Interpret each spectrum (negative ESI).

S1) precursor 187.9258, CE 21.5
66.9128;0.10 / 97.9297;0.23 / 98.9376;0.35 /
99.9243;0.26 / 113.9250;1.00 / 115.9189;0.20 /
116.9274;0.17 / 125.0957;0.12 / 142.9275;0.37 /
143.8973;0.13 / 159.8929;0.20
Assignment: Reads as inorganic or metal-containing ion. RT = 2.8 min

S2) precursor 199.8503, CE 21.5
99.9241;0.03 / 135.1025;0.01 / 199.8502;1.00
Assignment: Reads as inorganic or metal-containing ion. A better scan would help confirm this. RT = 2.9 min

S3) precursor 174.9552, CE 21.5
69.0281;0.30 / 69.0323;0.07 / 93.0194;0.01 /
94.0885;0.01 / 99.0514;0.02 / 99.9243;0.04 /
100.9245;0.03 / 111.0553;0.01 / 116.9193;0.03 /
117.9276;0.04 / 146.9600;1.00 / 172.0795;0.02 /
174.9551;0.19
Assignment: Reads as inorganic or metal-containing ion. RT = 2.9 min

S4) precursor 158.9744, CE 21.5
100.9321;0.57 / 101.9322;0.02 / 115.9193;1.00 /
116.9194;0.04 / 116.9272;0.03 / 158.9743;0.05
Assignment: Reads as inorganic or metal-containing ion. RT = 2.9 min

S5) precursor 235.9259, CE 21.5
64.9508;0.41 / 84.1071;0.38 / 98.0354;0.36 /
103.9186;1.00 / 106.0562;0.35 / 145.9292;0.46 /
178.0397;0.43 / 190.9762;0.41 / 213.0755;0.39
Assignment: Reads as inorganic or metal-containing ion. A better scan would help confirm this. RT = 2.9 min

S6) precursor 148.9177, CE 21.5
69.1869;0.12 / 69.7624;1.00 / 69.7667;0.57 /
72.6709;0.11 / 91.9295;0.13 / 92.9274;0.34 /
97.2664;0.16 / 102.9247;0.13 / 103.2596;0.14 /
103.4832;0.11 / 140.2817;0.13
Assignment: Reads as inorganic or metal-containing ion. A better scan would help confirm this. RT = 2.8 min

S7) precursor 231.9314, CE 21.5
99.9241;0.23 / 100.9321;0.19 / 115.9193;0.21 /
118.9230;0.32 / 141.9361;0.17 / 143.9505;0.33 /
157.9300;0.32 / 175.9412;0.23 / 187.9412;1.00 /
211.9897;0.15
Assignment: Reads as inorganic or metal-containing ion. RT = 2.8 min

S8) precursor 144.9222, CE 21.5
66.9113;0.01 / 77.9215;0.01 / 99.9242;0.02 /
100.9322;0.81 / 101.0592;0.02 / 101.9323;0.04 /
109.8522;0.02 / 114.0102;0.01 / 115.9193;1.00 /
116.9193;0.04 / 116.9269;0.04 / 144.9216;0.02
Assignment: Reads as inorganic or metal-containing ion. RT = 2.9 min

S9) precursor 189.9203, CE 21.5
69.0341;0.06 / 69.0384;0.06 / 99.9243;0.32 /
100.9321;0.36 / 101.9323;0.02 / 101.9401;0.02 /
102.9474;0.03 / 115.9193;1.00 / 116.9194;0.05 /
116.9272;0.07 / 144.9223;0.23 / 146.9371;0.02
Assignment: Reads as inorganic or metal-containing ion. RT = 2.9 min

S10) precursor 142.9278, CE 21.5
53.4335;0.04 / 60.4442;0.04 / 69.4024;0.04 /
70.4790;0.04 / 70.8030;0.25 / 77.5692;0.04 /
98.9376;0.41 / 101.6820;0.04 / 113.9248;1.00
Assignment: Reads as inorganic or metal-containing ion. A better scan would help confirm this. RT = 2.9 min

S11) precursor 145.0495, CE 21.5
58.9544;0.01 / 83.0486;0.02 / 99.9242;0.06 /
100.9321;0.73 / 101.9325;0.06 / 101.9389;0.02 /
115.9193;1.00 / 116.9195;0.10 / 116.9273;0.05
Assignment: Reads as inorganic or metal-containing ion. The spectrum may be mixed. RT = 2.9 min

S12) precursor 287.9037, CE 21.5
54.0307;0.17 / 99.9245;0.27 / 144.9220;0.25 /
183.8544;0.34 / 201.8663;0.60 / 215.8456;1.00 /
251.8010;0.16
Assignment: Reads as inorganic or metal-containing ion. RT = 2.9 min

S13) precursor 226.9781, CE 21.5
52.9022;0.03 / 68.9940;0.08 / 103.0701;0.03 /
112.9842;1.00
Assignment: Reads as inorganic or metal-containing ion. RT = 2.8 min

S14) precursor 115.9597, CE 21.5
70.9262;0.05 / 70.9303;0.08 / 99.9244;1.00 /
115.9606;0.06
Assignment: Reads as inorganic or metal-containing ion. A better scan would help confirm this. The spectrum may be mixed. RT = 2.8 min

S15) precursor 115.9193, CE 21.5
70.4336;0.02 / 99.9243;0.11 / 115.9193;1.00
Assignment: Reads as inorganic or metal-containing ion. A better scan would help confirm this. RT = 2.9 min

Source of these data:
Organism: Solanum lycopersicum
Instrument: Thermo Q Exactive Plus Orbitrap
Method: C30 reversed phase, negative mode
Extract: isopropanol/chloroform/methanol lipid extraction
Material: roots
Treatment: hypoxia (48 h waterlogging)
Strain: Moneymaker
Sample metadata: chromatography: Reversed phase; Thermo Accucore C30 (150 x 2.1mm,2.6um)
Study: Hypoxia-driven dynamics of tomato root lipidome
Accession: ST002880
